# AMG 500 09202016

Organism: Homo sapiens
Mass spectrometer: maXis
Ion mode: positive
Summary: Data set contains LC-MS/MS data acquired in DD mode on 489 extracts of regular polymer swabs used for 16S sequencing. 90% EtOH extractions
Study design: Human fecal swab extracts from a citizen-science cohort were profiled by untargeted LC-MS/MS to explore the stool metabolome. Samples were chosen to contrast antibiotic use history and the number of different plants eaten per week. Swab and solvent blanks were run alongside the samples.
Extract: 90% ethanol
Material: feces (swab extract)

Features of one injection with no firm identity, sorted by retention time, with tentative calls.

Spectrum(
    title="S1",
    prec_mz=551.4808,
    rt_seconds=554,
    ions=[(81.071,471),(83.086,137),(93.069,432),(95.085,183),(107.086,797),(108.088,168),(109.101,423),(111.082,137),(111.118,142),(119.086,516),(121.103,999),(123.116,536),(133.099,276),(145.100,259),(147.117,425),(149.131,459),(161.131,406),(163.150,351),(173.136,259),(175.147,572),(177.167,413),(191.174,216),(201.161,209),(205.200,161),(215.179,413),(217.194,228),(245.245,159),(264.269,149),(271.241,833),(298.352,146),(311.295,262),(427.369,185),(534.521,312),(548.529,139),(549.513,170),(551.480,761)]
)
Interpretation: Tentative composition C38H63O2+. This scan alone may not settle the call.

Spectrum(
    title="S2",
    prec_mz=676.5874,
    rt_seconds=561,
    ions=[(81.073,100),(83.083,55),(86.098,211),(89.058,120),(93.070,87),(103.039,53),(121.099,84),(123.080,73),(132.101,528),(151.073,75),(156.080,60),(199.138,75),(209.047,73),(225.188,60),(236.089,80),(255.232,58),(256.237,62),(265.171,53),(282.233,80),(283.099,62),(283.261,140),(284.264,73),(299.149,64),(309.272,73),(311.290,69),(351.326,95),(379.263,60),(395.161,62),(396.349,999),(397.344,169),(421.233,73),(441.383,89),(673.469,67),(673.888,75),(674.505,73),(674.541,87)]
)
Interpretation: Tentative composition C42H78NO5+.

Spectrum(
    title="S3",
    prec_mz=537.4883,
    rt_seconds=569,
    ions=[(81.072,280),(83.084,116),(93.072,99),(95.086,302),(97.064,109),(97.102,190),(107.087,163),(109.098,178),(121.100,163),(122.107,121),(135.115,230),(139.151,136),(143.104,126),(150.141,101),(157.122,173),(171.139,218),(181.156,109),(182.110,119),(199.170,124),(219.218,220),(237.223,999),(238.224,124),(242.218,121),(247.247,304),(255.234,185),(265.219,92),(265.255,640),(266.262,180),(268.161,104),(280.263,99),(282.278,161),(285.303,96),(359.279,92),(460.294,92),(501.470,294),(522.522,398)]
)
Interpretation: Tentative composition C34H65O4+. Some main peaks are unassigned, so the spectrum may be mixed.

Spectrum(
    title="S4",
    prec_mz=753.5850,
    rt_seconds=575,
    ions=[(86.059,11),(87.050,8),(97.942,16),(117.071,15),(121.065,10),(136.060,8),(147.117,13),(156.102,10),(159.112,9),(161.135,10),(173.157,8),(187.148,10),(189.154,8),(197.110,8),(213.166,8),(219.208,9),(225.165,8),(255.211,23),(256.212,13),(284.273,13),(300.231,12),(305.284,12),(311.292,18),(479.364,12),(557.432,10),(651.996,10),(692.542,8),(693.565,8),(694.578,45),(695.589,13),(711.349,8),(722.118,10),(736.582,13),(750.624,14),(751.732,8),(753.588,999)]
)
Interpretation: Neutral losses: C2H4O2 to 693.565. Fragments with one fitting formula: 159.112 C7H15N2O2+, 156.102 C8H14NO2+, 147.117 C11H15+, 121.065 C8H9O+. Formula: undetermined. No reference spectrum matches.

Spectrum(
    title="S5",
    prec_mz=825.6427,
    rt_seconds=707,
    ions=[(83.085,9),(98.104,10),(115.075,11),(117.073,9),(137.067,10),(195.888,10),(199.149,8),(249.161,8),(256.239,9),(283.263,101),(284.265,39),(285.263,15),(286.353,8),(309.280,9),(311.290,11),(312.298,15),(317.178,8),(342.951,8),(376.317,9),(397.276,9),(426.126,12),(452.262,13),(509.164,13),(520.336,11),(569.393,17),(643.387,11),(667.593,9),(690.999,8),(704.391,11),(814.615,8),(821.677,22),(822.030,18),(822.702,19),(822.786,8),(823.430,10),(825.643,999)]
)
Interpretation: Fragments with one fitting formula: 115.075 C6H11O2+, 83.085 C6H11+. Formula: undetermined. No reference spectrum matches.

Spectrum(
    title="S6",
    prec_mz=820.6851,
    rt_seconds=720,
    ions=[(255.232,272,"C16H31O2+"),(283.263,999,"C18H35O2+"),(284.267,236),(311.296,137),(312.298,55),(820.690,161,"C46H94NO10+ (precursor)")]
)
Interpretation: Tentative composition C46H94NO10+. (p = 0.70).
Candidates for C46H90O10 [M+NH4]+, with the chance of each: CCCCCCCCCCCCCCCC(=O)OCCOCCOCCOCCOCCOCCOCCOC(=O)CCCCCCCCCCCCCCC, p=0.40; none of these, p=0.60

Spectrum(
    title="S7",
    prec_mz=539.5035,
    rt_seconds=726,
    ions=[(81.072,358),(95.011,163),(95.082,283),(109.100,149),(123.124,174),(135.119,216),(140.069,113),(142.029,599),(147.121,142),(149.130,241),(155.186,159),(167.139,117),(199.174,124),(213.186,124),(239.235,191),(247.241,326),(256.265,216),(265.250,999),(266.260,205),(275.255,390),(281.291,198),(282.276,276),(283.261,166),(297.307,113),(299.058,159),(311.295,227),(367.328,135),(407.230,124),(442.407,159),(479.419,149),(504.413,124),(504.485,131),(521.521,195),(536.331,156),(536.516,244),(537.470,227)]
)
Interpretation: Tentative composition C34H67O4+. Some main peaks are unassigned, so the spectrum may be mixed.
